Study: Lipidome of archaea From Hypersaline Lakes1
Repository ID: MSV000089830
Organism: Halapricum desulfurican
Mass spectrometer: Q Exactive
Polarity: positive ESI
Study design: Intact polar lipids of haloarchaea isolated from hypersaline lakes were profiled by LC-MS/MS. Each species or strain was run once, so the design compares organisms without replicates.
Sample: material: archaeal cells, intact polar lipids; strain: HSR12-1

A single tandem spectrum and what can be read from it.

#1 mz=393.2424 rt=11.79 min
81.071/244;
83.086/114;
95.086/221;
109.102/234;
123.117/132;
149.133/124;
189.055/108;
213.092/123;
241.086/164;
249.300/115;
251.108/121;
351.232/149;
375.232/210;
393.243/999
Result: Mass differences fit H2O to 375.232, C2H2O to 351.232. Tentative composition C26H33O3+.
